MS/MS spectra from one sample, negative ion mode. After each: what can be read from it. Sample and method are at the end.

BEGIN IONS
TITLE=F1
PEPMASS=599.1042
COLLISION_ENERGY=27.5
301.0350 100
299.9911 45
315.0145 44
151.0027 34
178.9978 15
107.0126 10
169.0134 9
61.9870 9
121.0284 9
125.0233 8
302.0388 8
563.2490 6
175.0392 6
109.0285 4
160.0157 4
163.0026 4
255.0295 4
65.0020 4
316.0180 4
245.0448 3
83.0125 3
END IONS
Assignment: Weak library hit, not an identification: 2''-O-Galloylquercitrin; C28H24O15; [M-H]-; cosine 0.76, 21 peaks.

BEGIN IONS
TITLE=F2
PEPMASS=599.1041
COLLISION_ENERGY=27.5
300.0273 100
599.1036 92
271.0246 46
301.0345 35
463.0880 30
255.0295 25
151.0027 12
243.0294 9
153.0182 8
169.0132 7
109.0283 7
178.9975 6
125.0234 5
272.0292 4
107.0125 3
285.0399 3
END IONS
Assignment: Likely formula C28H24O15 ([M-H]-, ion C28H23O15-). Class: Flavonoids.
Possible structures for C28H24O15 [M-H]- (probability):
CC1OC(Oc2c(-c3ccc(O)c(O)c3)oc3cc(O)cc(OC(=O)c4cc(O)c(O)c(O)c4)c3c2=O)C(O)C(O)C1O 0.16
other 0.84
Annotated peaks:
243.0294: C13H7O5-
300.0273: C15H8O7-•
463.0880: C21H19O12-
599.1036: C28H23O15- precursor

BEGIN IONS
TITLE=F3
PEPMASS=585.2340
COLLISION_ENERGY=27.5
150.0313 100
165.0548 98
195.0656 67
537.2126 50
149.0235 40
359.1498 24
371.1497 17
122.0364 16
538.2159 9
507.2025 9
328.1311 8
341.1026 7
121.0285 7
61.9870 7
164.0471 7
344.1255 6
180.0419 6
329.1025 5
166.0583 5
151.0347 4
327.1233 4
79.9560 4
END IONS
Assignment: By mass alone: 150.0313 C6H4N3O2-, 122.0364 C5H4N3O-.

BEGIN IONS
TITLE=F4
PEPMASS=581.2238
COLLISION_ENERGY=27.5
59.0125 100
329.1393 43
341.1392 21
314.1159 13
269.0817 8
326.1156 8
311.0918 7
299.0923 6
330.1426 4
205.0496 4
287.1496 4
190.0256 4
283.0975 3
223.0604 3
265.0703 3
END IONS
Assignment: Best ion formula, uncertain: C28H37O13-.

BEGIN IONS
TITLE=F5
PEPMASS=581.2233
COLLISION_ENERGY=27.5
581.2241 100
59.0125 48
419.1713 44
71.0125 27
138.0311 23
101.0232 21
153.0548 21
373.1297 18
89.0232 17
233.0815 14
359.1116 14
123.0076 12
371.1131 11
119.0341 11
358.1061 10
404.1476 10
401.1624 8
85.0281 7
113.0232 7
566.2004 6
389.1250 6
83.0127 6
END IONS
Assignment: Precursor loses C6H10O5 to 419.1713. By mass alone: 138.0311 C5H4N3O2-.

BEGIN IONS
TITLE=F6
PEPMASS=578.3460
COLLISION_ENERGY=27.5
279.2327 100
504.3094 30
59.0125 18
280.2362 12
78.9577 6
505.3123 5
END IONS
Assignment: A weak lead: LPC 18:2, C26H50NO7P, [M+CH3COO]-.
Annotated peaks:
279.2327: C18H31O2-
504.3094: C25H47NO7P- (C3H6O2 lost)

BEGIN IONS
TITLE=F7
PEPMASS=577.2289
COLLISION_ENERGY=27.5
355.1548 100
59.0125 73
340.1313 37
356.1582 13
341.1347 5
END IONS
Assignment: Best ion formula, uncertain: C29H37O12-.
Annotated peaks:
340.1313: C20H20O5-•
355.1548: C21H23O5-

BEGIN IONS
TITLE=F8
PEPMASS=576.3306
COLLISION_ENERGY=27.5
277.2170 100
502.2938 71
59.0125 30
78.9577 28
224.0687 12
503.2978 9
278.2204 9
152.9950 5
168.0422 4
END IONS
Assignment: Likely formula C26H48NO7P ([M+CH3COO]-, ion C28H51NO9P-). Class: Glycerophospholipids.
Annotated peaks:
152.9950: C3H6O5P-
224.0687: C7H15NO5P-
277.2170: C18H29O2-
502.2938: C25H45NO7P- (C3H6O2 lost)

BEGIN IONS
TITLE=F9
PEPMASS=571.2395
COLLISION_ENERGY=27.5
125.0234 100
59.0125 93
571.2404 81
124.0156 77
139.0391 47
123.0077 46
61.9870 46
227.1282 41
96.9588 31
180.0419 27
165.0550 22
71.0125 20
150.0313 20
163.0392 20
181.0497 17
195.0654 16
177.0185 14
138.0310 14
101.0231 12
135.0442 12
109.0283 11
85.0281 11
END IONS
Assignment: By mass alone: 150.0313 C6H4N3O2-, 138.0310 C5H4N3O2-.

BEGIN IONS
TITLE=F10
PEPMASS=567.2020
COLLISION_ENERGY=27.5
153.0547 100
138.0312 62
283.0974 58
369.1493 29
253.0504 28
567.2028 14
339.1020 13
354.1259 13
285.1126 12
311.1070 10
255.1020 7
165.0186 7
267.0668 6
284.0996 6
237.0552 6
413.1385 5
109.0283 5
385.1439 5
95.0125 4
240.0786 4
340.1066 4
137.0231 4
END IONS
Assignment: Composition C34H31O8-; not identified further.

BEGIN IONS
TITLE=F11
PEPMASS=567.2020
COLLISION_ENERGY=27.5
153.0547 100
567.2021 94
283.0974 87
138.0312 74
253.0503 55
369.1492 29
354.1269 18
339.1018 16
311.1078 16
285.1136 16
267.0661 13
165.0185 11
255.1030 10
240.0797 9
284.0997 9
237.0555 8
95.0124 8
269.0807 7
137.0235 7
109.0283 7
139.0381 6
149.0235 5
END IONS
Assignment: Composition C34H31O8-; not identified further.
Annotated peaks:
237.0555: C15H9O3-
253.0503: C15H9O4-
255.1030: C16H15O3-
267.0661: C16H11O4-
283.0974: C17H15O4-
285.1136: C17H17O4-
311.1078: C22H15O2-
354.1269: C24H18O3-•
369.1492: C25H21O3-
567.2021: C34H31O8- precursor

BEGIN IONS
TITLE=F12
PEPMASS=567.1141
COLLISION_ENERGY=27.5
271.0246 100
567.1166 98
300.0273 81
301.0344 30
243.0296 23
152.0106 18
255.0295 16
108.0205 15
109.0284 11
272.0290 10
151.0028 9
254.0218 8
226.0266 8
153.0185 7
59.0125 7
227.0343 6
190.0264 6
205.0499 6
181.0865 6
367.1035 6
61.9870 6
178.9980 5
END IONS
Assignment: [M-H]- of C28H24O13; a weak lead is O=C(OC1C(Oc2c(-c3ccc(O)c(O)c3)oc3cc(O)cc(O)c3c2=O)OC(CO)C(O)C1O)c1ccccc1 or something close to it. Class: Flavonoids.
Possible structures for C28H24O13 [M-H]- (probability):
O=C(OCC1OC(Oc2c(-c3ccc(O)c(O)c3)oc3cc(O)cc(O)c3c2=O)C(O)C(O)C1O)c1ccccc1 0.30
O=C(OC1C(Oc2c(-c3ccc(O)c(O)c3)oc3cc(O)cc(O)c3c2=O)OC(CO)C(O)C1O)c1ccccc1 0.11
O=C(OC1C(CO)OC(Oc2c(-c3ccc(O)c(O)c3)oc3cc(O)cc(O)c3c2=O)C(O)C1O)c1ccccc1 (in silico) 0.03
other 0.56
Annotated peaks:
181.0865: C10H13O3-
205.0499: C11H9O4-
227.0343: C13H7O4-
243.0296: C13H7O5-
300.0273: C15H8O7-•
567.1166: C28H23O13- precursor

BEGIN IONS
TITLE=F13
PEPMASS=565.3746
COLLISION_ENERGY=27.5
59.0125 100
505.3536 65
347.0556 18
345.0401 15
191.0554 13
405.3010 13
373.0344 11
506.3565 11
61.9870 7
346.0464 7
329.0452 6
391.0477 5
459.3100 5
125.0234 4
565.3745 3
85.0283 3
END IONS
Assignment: Composition C32H53O8-; not identified further.

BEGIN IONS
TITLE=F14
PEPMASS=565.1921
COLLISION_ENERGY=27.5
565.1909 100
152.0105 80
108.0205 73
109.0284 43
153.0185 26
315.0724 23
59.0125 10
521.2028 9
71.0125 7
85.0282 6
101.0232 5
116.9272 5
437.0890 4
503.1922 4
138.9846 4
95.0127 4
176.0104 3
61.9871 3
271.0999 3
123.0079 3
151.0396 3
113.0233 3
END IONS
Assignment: Best ion formula, uncertain: C27H33O13-. This spectrum alone may not be enough to confirm it.

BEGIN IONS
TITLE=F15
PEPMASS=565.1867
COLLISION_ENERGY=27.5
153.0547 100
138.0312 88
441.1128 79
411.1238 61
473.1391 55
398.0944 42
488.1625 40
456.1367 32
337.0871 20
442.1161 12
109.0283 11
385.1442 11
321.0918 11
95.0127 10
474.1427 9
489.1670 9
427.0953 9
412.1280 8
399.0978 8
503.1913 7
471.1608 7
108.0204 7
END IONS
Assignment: By mass alone: 138.0312 C5H4N3O2-, 108.0204 C4H2N3O-.

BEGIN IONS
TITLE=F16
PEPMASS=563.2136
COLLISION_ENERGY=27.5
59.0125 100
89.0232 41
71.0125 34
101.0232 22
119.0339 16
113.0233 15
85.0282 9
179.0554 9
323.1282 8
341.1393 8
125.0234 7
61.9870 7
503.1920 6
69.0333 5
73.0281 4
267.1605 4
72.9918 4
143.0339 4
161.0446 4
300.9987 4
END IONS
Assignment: Best ion formula, uncertain: C28H35O12-. This spectrum alone may not be enough to confirm it.

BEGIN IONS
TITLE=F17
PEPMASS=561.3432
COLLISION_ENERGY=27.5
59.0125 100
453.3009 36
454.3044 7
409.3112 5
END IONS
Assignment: Likely formula C32H50O8 ([M-H]-, ion C32H49O8-).

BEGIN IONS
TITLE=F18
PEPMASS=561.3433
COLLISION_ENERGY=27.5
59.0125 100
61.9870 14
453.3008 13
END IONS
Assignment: Best ion formula, uncertain: C33H45N4O4-.
Annotated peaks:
453.3008: C29H41O4-

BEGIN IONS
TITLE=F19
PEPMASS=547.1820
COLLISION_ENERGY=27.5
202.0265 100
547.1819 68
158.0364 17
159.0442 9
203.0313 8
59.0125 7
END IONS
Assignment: Best ion formula, uncertain: C27H31O12-.
Annotated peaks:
202.0265: C11H6O4-•
547.1819: C27H31O12- precursor

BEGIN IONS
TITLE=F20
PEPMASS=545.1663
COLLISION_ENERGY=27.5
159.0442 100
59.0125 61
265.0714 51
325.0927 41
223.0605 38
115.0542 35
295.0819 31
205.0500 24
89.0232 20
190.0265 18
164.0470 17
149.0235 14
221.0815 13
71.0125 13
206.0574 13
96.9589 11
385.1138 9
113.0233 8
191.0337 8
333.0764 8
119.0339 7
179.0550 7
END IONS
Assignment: Composition C27H29O12-; not identified further.

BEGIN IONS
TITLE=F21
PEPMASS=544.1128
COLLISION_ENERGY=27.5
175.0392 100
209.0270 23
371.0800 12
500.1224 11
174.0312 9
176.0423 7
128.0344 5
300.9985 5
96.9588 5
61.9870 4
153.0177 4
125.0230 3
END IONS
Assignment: Unassigned.

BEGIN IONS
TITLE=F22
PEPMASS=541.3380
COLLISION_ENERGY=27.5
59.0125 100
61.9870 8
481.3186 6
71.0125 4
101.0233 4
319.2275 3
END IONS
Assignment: Best ion formula, uncertain: C29H49O9-.

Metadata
Organism listed for the study: Carya illinoinensis
MS platform: Q Exactive
Data set: Reference metabolome of Carya illinoinensis, several tissues, redundant spectra removed
